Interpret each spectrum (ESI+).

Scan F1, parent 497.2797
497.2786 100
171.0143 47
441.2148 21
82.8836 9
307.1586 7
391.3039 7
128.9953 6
Ion formula C28H43NaO4P+; adduct and structure open. This ion alone may not settle the call. RT 8.2 min.

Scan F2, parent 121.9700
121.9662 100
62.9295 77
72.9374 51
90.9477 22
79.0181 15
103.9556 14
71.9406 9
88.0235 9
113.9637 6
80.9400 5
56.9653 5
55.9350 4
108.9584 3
Reads as inorganic or metal-containing ion. RT 8.3 min.

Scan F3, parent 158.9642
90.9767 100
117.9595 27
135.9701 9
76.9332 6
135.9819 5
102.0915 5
Reads as inorganic or metal-containing ion. RT 8.4 min.

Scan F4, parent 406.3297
360.3243 100 C22H43NNaO+ (CH2O2 lost)
406.3271 98 C23H45NNaO3+ (precursor)
89.0599 13
361.3272 8
71.0859 6 C5H11+
64.9779 5
133.0864 5
57.0705 4 C4H9+
195.1232 4
176.9069 4
265.0222 4
182.8229 4
127.9148 3
Ion formula probably C23H45NNaO3+. This scan alone may not settle the call. RT 8.4 min.
Structure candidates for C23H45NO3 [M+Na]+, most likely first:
0.13 Serinolamide A, CCCCCCCCCCCCCC=CCCC(=O)N(C)C(CO)COC
0.04 11-(dodecanoylamino)undecanoic acid, CCCCCCCCCCCC(=O)NCCCCCCCCCCC(=O)O
0.83 none of these

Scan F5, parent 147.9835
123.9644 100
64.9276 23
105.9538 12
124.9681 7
Reads as inorganic or metal-containing ion. RT 8.4 min.

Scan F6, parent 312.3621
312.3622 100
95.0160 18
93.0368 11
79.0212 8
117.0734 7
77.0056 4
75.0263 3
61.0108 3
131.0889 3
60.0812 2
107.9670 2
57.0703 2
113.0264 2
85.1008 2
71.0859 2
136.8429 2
By mass alone: 85.1008 C6H13+, 71.0859 C5H11+, 60.0812 C3H10N+, 57.0703 C4H9+. RT 8.4 min.

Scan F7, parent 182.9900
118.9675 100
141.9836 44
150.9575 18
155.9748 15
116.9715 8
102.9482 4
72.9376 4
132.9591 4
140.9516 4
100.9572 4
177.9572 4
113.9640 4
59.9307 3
Reads as inorganic or metal-containing ion. RT 8.5 min.

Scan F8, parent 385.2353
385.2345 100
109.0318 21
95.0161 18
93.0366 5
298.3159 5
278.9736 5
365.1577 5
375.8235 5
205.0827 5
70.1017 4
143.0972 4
Ion formula probably C22H34NaO4+. This scan alone may not settle the call. RT 8.5 min.

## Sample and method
Sample origin: Rattus
Instrument: Q Exactive
Study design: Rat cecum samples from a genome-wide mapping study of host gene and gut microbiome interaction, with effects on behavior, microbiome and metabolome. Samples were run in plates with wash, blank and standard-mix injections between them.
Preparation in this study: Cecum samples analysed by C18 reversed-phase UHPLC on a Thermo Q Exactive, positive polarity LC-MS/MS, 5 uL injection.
Material: standard mix
Run type: standard
Method: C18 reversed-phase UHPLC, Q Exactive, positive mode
Study: SEED - Rat Cecum
